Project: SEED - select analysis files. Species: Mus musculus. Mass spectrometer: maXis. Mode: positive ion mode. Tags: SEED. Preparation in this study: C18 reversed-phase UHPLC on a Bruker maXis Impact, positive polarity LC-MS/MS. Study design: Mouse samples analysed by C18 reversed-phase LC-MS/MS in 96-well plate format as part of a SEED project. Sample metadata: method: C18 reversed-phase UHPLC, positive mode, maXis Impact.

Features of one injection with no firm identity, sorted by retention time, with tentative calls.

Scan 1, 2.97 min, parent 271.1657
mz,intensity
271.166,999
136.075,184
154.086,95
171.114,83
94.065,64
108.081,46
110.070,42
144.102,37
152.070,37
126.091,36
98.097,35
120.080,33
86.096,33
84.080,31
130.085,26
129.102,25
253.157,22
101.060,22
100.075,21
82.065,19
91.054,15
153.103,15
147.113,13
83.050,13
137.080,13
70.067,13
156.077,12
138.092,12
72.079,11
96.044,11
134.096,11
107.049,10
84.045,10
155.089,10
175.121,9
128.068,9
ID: Ion C13H23N2O4+, likely [M+H]+ of C13H22N2O4; structure open.
Chance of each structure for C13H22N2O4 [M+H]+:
  0.10 O=C(O)CCCCN=CCC=NCCCCC(=O)O (in silico)
  0.90 something else
Fragment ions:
  82.065 C5H8N+ (loss of C8H15NO4)
  84.045 C4H6NO+ (loss of C9H17NO3)
  84.080 C5H10N+ (loss of C8H13NO4)
  86.096 C5H12N+ (loss of C8H11NO4)
  91.054 C7H7+ (loss of C6H16N2O4)
  94.065 C6H8N+ (loss of C7H15NO4)
  96.044 C5H6NO+ (loss of C8H17NO3)
  98.097 C6H12N+ (loss of C7H11NO4)
  100.075 C5H10NO+ (loss of C8H13NO3)
  101.060 C5H9O2+ (loss of C8H14N2O2)
  107.049 C7H7O+ (loss of C6H16N2O3)
  108.081 C7H10N+ (loss of C6H13NO4)
  126.091 C7H12NO+ (loss of C6H11NO3)
  129.102 C6H13N2O+ (loss of C7H10O3)
  134.096 C9H12N+ (loss of C4H11NO4)
  136.075 C8H10NO+ (loss of C5H13NO3)
  138.092 C8H12NO+ (loss of C5H11NO3)
  144.102 C7H14NO2+ (loss of C6H9NO2)
  147.113 C6H15N2O2+ (loss of C7H8O2)
  152.070 C8H10NO2+ (loss of C5H13NO2)
  153.103 C8H13N2O+ (loss of C5H10O3)
  154.086 C8H12NO2+ (loss of C5H11NO2)
  171.114 C8H15N2O2+ (loss of C5H8O2)
  271.166 C13H23N2O4+ precursor

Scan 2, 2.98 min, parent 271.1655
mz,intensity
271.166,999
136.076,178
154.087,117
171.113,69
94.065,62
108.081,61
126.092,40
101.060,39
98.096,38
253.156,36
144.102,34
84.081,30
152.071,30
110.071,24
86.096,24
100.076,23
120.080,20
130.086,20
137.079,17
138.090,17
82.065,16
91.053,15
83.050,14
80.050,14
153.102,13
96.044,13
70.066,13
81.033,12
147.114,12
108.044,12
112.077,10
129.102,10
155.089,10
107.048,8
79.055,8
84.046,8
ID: Ion C13H23N2O4+, likely [M+H]+ of C13H22N2O4; structure open.
Chance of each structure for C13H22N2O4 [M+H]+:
  0.10 O=C(O)CCCCN=CCC=NCCCCC(=O)O (in silico)
  0.90 something else
Fragment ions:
  70.066 C4H8N+
  79.055 C6H7+ (loss of C7H16N2O4)
  80.050 C5H6N+ (loss of C8H17NO4)
  81.033 C5H5O+ (loss of C8H18N2O3)
  82.065 C5H8N+ (loss of C8H15NO4)
  84.081 C5H10N+ (loss of C8H13NO4)
  86.096 C5H12N+ (loss of C8H11NO4)
  91.053 C7H7+ (loss of C6H16N2O4)
  94.065 C6H8N+ (loss of C7H15NO4)
  96.044 C5H6NO+ (loss of C8H17NO3)
  98.096 C6H12N+ (loss of C7H11NO4)
  100.076 C5H10NO+ (loss of C8H13NO3)
  101.060 C5H9O2+ (loss of C8H14N2O2)
  107.048 C7H7O+ (loss of C6H16N2O3)
  108.044 C6H6NO+ (loss of C7H17NO3)
  108.081 C7H10N+ (loss of C6H13NO4)
  126.092 C7H12NO+ (loss of C6H11NO3)
  129.102 C6H13N2O+ (loss of C7H10O3)
  130.086 C6H12NO2+ (loss of C7H11NO2)
  136.076 C8H10NO+ (loss of C5H13NO3)
  144.102 C7H14NO2+ (loss of C6H9NO2)
  147.114 C6H15N2O2+ (loss of C7H8O2)
  152.071 C8H10NO2+ (loss of C5H13NO2)
  153.102 C8H13N2O+ (loss of C5H10O3)
  154.087 C8H12NO2+ (loss of C5H11NO2)
  171.113 C8H15N2O2+ (loss of C5H8O2)
  271.166 C13H23N2O4+ precursor

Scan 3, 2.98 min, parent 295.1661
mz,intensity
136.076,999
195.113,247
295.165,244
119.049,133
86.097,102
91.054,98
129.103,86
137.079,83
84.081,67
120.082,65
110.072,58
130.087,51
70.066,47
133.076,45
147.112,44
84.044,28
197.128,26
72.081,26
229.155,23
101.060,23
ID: Likely H-Tyr-Leu-OH, CC(C)CC(NC(=O)C(N)Cc1ccc(O)cc1)C(=O)O or a close isomer (C15H22N2O4, [M+H]+). Class: Carboxylic acids and derivatives.
Chance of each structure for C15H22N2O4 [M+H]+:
  0.15 H-Tyr-Ile-OH, CCC(C)C(NC(=O)C(N)Cc1ccc(O)cc1)C(=O)O
  0.09 H-Tyr-Leu-OH, CC(C)CC(NC(=O)C(N)Cc1ccc(O)cc1)C(=O)O
  0.76 something else
Fragment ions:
  70.066 C4H8N+
  84.081 C5H10N+
  86.097 C5H12N+
  91.054 C7H7+
  119.049 C8H7O+ (loss of C7H16N2O3)
  129.103 C6H13N2O+ (loss of C9H10O3)
  130.087 C6H12NO2+ (loss of C9H11NO2)
  133.076 C8H9N2+ (loss of C7H14O4)
  136.076 C8H10NO+ (loss of C7H13NO3)
  147.112 C6H15N2O2+ (loss of C9H8O2)
  195.113 C10H15N2O2+ (loss of C5H8O2)
  295.165 C15H23N2O4+ precursor

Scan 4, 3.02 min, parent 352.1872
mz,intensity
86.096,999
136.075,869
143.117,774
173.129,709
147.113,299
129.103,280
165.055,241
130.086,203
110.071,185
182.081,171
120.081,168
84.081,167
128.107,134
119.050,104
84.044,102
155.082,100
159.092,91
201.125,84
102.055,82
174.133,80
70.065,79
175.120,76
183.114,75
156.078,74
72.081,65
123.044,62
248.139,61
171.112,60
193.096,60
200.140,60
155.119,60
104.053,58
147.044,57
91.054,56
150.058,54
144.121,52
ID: Tentatively Gly-Ile-Tyr, CCC(C)C(NC(=O)CN)C(=O)NC(Cc1ccc(O)cc1)C(=O)O or a related isomer (C17H25N3O5, [M+H]+).
Chance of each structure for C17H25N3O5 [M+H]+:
  0.07 Gly-Leu-Tyr, CC(C)CC(NC(=O)CN)C(=O)NC(Cc1ccc(O)cc1)C(=O)O
  0.06 Gly-Ile-Tyr, CCC(C)C(NC(=O)CN)C(=O)NC(Cc1ccc(O)cc1)C(=O)O
  0.06 Ile-Gly-Tyr, CCC(C)C(N)C(=O)NCC(=O)NC(Cc1ccc(O)cc1)C(=O)O
  0.05 Leu-Gly-Tyr, CC(C)CC(N)C(=O)NCC(=O)NC(Cc1ccc(O)cc1)C(=O)O
  0.76 something else
Fragment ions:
  70.065 C4H8N+
  72.081 C4H10N+
  84.044 C4H6NO+
  84.081 C5H10N+
  86.096 C5H12N+
  91.054 C7H7+
  102.055 C4H8NO2+
  110.071 C5H8N3+
  119.050 C8H7O+
  123.044 C7H7O2+
  128.107 C7H14NO+
  129.103 C6H13N2O+
  130.086 C6H12NO2+
  136.075 C8H10NO+
  143.117 C7H15N2O+
  147.044 C9H7O2+
  147.113 C6H15N2O2+
  155.082 C7H11N2O2+ (loss of C10H15NO3)
  159.092 C10H11N2+ (loss of C7H15NO5)
  165.055 C9H9O3+ (loss of C8H17N3O2)
  171.112 C8H15N2O2+ (loss of C9H11NO3)
  173.129 C8H17N2O2+ (loss of C9H9NO3)
  182.081 C9H12NO3+ (loss of C8H14N2O2)
  200.140 C9H18N3O2+ (loss of C8H8O3)
  248.139 C13H18N3O2+ (loss of C4H8O3)

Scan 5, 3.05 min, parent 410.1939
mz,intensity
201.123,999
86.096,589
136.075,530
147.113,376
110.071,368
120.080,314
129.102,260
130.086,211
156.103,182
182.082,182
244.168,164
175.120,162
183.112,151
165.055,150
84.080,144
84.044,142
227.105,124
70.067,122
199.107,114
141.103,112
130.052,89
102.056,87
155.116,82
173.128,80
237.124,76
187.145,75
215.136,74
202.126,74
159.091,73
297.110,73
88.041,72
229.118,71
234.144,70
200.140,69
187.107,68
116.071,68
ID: Tentatively Asp-Ile-Tyr, CCC(C)C(NC(=O)C(N)CC(=O)O)C(=O)NC(Cc1ccc(O)cc1)C(=O)O or a related isomer (C19H27N3O7, [M+H]+). Class: Polypeptides.
Chance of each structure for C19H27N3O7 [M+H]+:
  0.31 Asp-Ile-Tyr, CCC(C)C(NC(=O)C(N)CC(=O)O)C(=O)NC(Cc1ccc(O)cc1)C(=O)O
  0.08 Asp-Leu-Tyr, CC(C)CC(NC(=O)C(N)CC(=O)O)C(=O)NC(Cc1ccc(O)cc1)C(=O)O
  0.61 something else
Fragment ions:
  84.044 C4H6NO+
  84.080 C5H10N+
  86.096 C5H12N+
  102.056 C4H8NO2+
  110.071 C5H8N3+
  116.071 C5H10NO2+
  129.102 C6H13N2O+
  130.086 C6H12NO2+
  136.075 C8H10NO+
  141.103 C7H13N2O+
  147.113 C6H15N2O2+
  156.103 C8H14NO2+
  159.091 C10H11N2+
  165.055 C9H9O3+
  173.128 C8H17N2O2+
  183.112 C9H15N2O2+
  187.107 C8H15N2O3+
  187.145 C9H19N2O2+
  199.107 C9H15N2O3+
  200.140 C9H18N3O2+
  201.123 C9H17N2O3+
  227.105 C13H13N3O+•
  229.118 C10H17N2O4+ (loss of C9H11NO3)
  234.144 C9H20N3O4+ (loss of C10H8O3)
  237.124 C12H17N2O3+ (loss of C7H11NO4)

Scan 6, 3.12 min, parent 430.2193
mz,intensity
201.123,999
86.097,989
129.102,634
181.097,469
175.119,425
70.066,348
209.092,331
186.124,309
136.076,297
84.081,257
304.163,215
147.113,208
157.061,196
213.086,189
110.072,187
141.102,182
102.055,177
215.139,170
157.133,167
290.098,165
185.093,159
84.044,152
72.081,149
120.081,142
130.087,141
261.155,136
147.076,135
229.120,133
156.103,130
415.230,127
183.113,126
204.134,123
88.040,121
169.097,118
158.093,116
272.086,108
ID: Tentative formulas, best first: C19H32N3O8+ (90% of fragment height). Fragments with one fitting formula: 169.097 C8H13N2O2+, 157.133 C8H17N2O+, 156.103 C8H14NO2+, 147.113 C6H15N2O2+, 147.076 C5H11N2O3+, 136.076 C8H10NO+, 129.102 C6H13N2O+, 102.055 C4H8NO2+, 88.040 C3H6NO2+, 86.097 C5H12N+, 84.081 C5H10N+, 84.044 C4H6NO+, 72.081 C4H10N+, 70.066 C4H8N+. Often a marker: 136.076 (tyrosine immonium), 86.097 (leucine or isoleucine immonium), 84.081 (lysine or pipecolate immonium); isomers are possible.

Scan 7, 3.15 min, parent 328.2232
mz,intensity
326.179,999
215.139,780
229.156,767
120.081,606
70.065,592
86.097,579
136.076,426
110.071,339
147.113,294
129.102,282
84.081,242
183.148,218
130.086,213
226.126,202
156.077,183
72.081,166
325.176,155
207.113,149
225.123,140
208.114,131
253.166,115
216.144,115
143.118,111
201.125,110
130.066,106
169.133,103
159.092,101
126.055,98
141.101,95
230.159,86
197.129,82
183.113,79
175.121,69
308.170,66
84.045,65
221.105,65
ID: Best ion formula, uncertain: C16H30N3O4+.
Fragment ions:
  70.065 C4H8N+
  72.081 C4H10N+
  84.045 C4H6NO+
  84.081 C5H10N+
  86.097 C5H12N+
  110.071 C5H8N3+
  126.055 C6H8NO2+
  129.102 C6H13N2O+ (loss of C10H17NO3)
  130.066 C9H8N+ (loss of C7H22N2O4)
  130.086 C6H12NO2+ (loss of C10H18N2O2)
  136.076 C8H10NO+ (loss of C8H20N2O3)
  141.101 C7H13N2O+ (loss of C9H17NO3)
  143.118 C7H15N2O+ (loss of C9H15NO3)
  147.113 C6H15N2O2+ (loss of C10H15NO2)
  156.077 C6H10N3O2+ (loss of C10H20O2)
  159.092 C10H11N2+ (loss of C6H19NO4)
  169.133 C9H17N2O+ (loss of C7H13NO3)
  183.113 C9H15N2O2+ (loss of C7H15NO2)
  197.129 C10H17N2O2+ (loss of C6H13NO2)
  215.139 C10H19N2O3+ (loss of C6H11NO)
  225.123 C11H17N2O3+ (loss of C5H13NO)
  229.156 C11H21N2O3+ (loss of C5H9NO)
  253.166 C14H23NO3+•

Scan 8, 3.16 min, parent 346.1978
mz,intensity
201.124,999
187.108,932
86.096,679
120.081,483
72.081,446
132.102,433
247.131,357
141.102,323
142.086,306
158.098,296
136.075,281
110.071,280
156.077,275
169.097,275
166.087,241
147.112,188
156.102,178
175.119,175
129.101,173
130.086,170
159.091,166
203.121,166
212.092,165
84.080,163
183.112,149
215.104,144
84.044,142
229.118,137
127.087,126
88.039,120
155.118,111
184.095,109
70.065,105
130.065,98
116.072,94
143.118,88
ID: Tentatively Leu-Asp-Val, CC(C)CC(N)C(=O)NC(CC(=O)O)C(=O)NC(C(=O)O)C(C)C or a related isomer (C15H27N3O6, [M+H]+).
Fragment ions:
  70.065 C4H8N+
  72.081 C4H10N+
  84.044 C4H6NO+
  84.080 C5H10N+
  86.096 C5H12N+
  88.039 C3H6NO2+
  110.071 C5H8N3+
  127.087 C6H11N2O+
  130.065 C9H8N+
  130.086 C6H12NO2+
  132.102 C6H14NO2+
  136.075 C8H10NO+
  141.102 C7H13N2O+
  142.086 C7H12NO2+
  143.118 C7H15N2O+
  147.112 C6H15N2O2+ (loss of C9H13NO4)
  155.118 C8H15N2O+ (loss of C7H13NO5)
  156.077 C6H10N3O2+ (loss of C9H18O4)
  156.102 C8H14NO2+ (loss of C7H14N2O4)
  159.091 C10H11N2+ (loss of C5H17NO6)
  166.087 C9H12NO2+ (loss of C6H16N2O4)
  169.097 C8H13N2O2+ (loss of C7H15NO4)
  183.112 C9H15N2O2+ (loss of C6H13NO4)
  187.108 C8H15N2O3+ (loss of C7H13NO3)
  201.124 C9H17N2O3+ (loss of C6H11NO3)
  212.092 C10H14NO4+ (loss of C5H14N2O2)
  215.104 C9H15N2O4+ (loss of C6H13NO2)
  229.118 C10H17N2O4+ (loss of C5H11NO2)
  247.131 C13H17N3O2+•

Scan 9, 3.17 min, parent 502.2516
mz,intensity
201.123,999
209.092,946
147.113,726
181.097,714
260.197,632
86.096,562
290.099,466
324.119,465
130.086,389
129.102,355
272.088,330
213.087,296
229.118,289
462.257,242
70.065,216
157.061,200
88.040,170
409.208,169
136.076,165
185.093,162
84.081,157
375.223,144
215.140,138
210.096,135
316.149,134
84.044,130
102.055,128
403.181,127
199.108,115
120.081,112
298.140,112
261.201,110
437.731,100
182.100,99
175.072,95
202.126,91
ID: Best ion formula, uncertain: C21H36N5O9+. The call may need more than this one scan.
Fragment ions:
  70.065 C4H8N+
  84.044 C4H6NO+
  84.081 C5H10N+
  86.096 C5H12N+
  88.040 C3H6NO2+
  102.055 C4H8NO2+
  129.102 C6H13N2O+
  130.086 C6H12NO2+
  136.076 C8H10NO+
  147.113 C6H15N2O2+
  157.061 C6H9N2O3+
  175.072 C6H11N2O4+
  181.097 C9H13N2O2+
  185.093 C8H13N2O3+
  199.108 C9H15N2O3+
  201.123 C9H17N2O3+
  209.092 C10H13N2O3+
  213.087 C9H13N2O4+
  215.140 C10H19N2O3+
  229.118 C10H17N2O4+
  260.197 C12H26N3O3+
  272.088 C10H14N3O6+
  290.099 C10H16N3O7+
  298.140 C13H20N3O5+
  316.149 C13H22N3O6+ (loss of C8H14N2O3)
  324.119 C14H18N3O6+ (loss of C7H18N2O3)
  375.223 C16H31N4O6+ (loss of C5H5NO3)
  403.181 C16H27N4O8+ (loss of C5H9NO)
  409.208 C19H29N4O6+ (loss of C2H7NO3)

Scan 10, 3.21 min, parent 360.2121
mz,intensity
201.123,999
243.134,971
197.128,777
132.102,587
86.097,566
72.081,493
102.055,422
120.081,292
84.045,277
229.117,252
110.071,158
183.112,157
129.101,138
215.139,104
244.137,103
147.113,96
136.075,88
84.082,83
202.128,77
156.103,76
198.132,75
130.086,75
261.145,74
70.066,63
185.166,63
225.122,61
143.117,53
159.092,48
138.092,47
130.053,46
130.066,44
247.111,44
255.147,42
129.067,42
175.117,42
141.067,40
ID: Tentatively Glu-Leu-Val, CC(C)CC(NC(=O)C(N)CCC(=O)O)C(=O)NC(C(=O)O)C(C)C or a related isomer (C16H29N3O6, [M+H]+).
Chance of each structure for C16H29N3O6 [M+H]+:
  0.11 Val-Glu-Leu, CC(C)CC(NC(=O)C(CCC(=O)O)NC(=O)C(N)C(C)C)C(=O)O
  0.06 Glu-Leu-Val, CC(C)CC(NC(=O)C(N)CCC(=O)O)C(=O)NC(C(=O)O)C(C)C
  0.06 Val-Glu-Ile, CCC(C)C(NC(=O)C(CCC(=O)O)NC(=O)C(N)C(C)C)C(=O)O
  0.04 Glu-Val-Leu, CC(C)CC(NC(=O)C(NC(=O)C(N)CCC(=O)O)C(C)C)C(=O)O
  0.03 Glu-Ile-Val, CCC(C)C(NC(=O)C(N)CCC(=O)O)C(=O)NC(C(=O)O)C(C)C
  0.70 something else
Fragment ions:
  72.081 C4H10N+
  84.045 C4H6NO+
  86.097 C5H12N+
  102.055 C4H8NO2+
  110.071 C5H8N3+
  129.101 C6H13N2O+
  130.066 C9H8N+
  130.086 C6H12NO2+
  132.102 C6H14NO2+
  136.075 C8H10NO+
  143.117 C7H15N2O+
  147.113 C6H15N2O2+
  159.092 C10H11N2+
  183.112 C9H15N2O2+ (loss of C7H15NO4)
  185.166 C10H21N2O+ (loss of C6H9NO5)
  197.128 C10H17N2O2+ (loss of C6H13NO4)
  201.123 C9H17N2O3+ (loss of C7H13NO3)
  215.139 C10H19N2O3+ (loss of C6H11NO3)
  229.117 C10H17N2O4+ (loss of C6H13NO2)
  243.134 C11H19N2O4+ (loss of C5H11NO2)
  261.145 C11H21N2O5+ (loss of C5H9NO)

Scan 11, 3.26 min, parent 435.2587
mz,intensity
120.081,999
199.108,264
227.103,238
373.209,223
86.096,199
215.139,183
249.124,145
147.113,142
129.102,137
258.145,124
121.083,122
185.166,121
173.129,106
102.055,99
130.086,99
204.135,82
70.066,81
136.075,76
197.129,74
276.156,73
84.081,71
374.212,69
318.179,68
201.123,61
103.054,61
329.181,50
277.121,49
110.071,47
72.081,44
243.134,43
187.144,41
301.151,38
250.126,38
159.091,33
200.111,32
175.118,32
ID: Fragments with one fitting formula: 173.129 C8H17N2O2+, 147.113 C6H15N2O2+, 130.086 C6H12NO2+, 129.102 C6H13N2O+, 103.054 C8H7+, 102.055 C4H8NO2+, 86.096 C5H12N+, 84.081 C5H10N+. Often a marker: 86.096 (leucine or isoleucine immonium); isomers are possible.

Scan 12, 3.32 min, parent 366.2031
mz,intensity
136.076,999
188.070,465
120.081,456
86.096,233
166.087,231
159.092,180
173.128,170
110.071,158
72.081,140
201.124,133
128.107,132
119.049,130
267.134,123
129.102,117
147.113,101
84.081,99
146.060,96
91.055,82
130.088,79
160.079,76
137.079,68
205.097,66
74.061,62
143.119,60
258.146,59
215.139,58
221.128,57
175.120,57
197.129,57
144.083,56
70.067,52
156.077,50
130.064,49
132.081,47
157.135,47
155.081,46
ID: Ion C18H28N3O5+, likely [M+H]+ of C18H27N3O5; structure open.
Fragment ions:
  72.081 C4H10N+
  74.061 C3H8NO+
  84.081 C5H10N+
  86.096 C5H12N+
  91.055 C7H7+
  110.071 C5H8N3+
  119.049 C8H7O+
  128.107 C7H14NO+
  129.102 C6H13N2O+
  130.064 C9H8N+
  132.081 C9H10N+
  136.076 C8H10NO+
  146.060 C9H8NO+
  147.113 C6H15N2O2+
  155.081 C7H11N2O2+
  156.077 C6H10N3O2+
  159.092 C10H11N2+
  166.087 C9H12NO2+
  173.128 C8H17N2O2+ (loss of C10H11NO3)
  188.070 C11H10NO2+ (loss of C7H18N2O3)
  197.129 C10H17N2O2+ (loss of C8H11NO3)
  201.124 C9H17N2O3+ (loss of C9H11NO2)
  205.097 C11H13N2O2+ (loss of C7H15NO3)
  215.139 C10H19N2O3+ (loss of C8H9NO2)
  221.128 C12H17N2O2+ (loss of C6H11NO3)
  267.134 C13H19N2O4+ (loss of C5H9NO)

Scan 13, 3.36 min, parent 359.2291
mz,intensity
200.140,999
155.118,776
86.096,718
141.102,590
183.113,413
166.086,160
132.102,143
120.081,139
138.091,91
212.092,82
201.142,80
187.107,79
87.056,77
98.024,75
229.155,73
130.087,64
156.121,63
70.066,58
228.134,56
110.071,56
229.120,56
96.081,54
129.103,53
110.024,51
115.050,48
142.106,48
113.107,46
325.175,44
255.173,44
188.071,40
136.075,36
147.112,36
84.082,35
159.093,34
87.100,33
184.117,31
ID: Ion C16H31N4O5+, likely [M+H]+ of C16H30N4O5; structure open. Class: Polypeptides.
Chance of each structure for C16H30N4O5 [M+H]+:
  0.30 Asn-Leu-Leu, CC(C)CC(NC(=O)C(CC(C)C)NC(=O)C(N)CC(N)=O)C(=O)O
  0.70 something else
Fragment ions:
  86.096 C5H12N+
  87.056 C3H7N2O+
  96.081 C6H10N+
  98.024 C4H4NO2+
  110.024 C5H4NO2+
  110.071 C5H8N3+
  113.107 C6H13N2+
  115.050 C4H7N2O2+
  129.103 C6H13N2O+
  130.087 C6H12NO2+
  132.102 C6H14NO2+
  138.091 C8H12NO+
  141.102 C7H13N2O+
  155.118 C8H15N2O+
  166.086 C9H12NO2+ (loss of C7H19N3O3)
  183.113 C9H15N2O2+ (loss of C7H16N2O3)
  187.107 C8H15N2O3+ (loss of C8H16N2O2)
  200.140 C9H18N3O2+ (loss of C7H13NO3)
  212.092 C10H14NO4+ (loss of C6H17N3O)
  228.134 C10H18N3O3+ (loss of C6H13NO2)
  229.155 C11H21N2O3+ (loss of C5H10N2O2)

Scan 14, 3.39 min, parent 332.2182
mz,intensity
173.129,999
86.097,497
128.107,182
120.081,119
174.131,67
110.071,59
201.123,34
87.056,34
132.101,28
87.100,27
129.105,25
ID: Tentatively Ser-Ile-Leu, CCC(C)C(NC(=O)C(N)CO)C(=O)NC(CC(C)C)C(=O)O or a related isomer (C15H29N3O5, [M+H]+). Class: Carboxylic acids and derivatives.
Chance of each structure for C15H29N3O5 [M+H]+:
  0.16 Ser-Ile-Ile, CCC(C)C(NC(=O)C(NC(=O)C(N)CO)C(C)CC)C(=O)O
  0.10 Ser-Ile-Leu, CCC(C)C(NC(=O)C(N)CO)C(=O)NC(CC(C)C)C(=O)O
  0.04 Ser-Leu-Leu, CC(C)CC(NC(=O)C(CC(C)C)NC(=O)C(N)CO)C(=O)O
  0.04 Ser-Leu-Ile, CCC(C)C(NC(=O)C(CC(C)C)NC(=O)C(N)CO)C(=O)O
  0.66 something else
Fragment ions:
  86.097 C5H12N+
  110.071 C5H8N3+
  128.107 C7H14NO+
  173.129 C8H17N2O2+ (loss of C7H13NO3)

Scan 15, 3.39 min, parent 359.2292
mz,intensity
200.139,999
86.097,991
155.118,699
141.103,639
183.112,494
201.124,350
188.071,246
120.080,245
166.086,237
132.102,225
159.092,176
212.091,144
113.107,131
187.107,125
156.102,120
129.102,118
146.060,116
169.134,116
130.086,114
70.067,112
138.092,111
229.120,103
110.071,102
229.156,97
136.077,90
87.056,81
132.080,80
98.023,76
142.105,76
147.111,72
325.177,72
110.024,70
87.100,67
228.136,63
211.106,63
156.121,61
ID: Tentatively Asn-Ile-Leu, CCC(C)C(NC(=O)C(N)CC(N)=O)C(=O)NC(CC(C)C)C(=O)O or a related isomer (C16H30N4O5, [M+H]+). Class: Polypeptides.
Fragment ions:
  86.097 C5H12N+
  87.056 C3H7N2O+
  98.023 C4H4NO2+
  110.024 C5H4NO2+
  110.071 C5H8N3+
  113.107 C6H13N2+
  129.102 C6H13N2O+
  130.086 C6H12NO2+
  132.080 C9H10N+
  132.102 C6H14NO2+
  138.092 C8H12NO+
  141.103 C7H13N2O+
  146.060 C9H8NO+
  155.118 C8H15N2O+
  156.102 C8H14NO2+
  159.092 C10H11N2+
  166.086 C9H12NO2+ (loss of C7H19N3O3)
  169.134 C9H17N2O+ (loss of C7H14N2O4)
  183.112 C9H15N2O2+ (loss of C7H16N2O3)
  187.107 C8H15N2O3+ (loss of C8H16N2O2)
  188.071 C11H10NO2+ (loss of C5H21N3O3)
  200.139 C9H18N3O2+ (loss of C7H13NO3)
  212.091 C10H14NO4+ (loss of C6H17N3O)
  229.156 C11H21N2O3+ (loss of C5H10N2O2)

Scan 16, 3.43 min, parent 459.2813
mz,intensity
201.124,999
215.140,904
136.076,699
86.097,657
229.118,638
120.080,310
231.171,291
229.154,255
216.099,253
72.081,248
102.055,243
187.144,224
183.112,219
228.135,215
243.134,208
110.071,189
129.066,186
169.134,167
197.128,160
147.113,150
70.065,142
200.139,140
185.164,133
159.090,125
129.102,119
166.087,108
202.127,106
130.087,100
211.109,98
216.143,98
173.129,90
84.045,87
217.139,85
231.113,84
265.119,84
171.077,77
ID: Ion C21H39N4O7+, likely [M+H]+ of C21H38N4O7; structure open.
Fragment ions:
  70.065 C4H8N+
  72.081 C4H10N+
  84.045 C4H6NO+
  86.097 C5H12N+
  102.055 C4H8NO2+
  110.071 C5H8N3+
  129.066 C5H9N2O2+
  129.102 C6H13N2O+
  130.087 C6H12NO2+
  136.076 C8H10NO+
  147.113 C6H15N2O2+
  166.087 C9H12NO2+
  169.134 C9H17N2O+
  171.077 C7H11N2O3+
  173.129 C8H17N2O2+
  183.112 C9H15N2O2+
  185.164 C10H21N2O+
  187.144 C9H19N2O2+
  197.128 C10H17N2O2+
  200.139 C9H18N3O2+
  201.124 C9H17N2O3+
  215.140 C10H19N2O3+
  228.135 C10H18N3O3+
  229.118 C10H17N2O4+
  229.154 C11H21N2O3+
  231.113 C13H15N2O2+
  231.171 C11H23N2O3+
  243.134 C11H19N2O4+
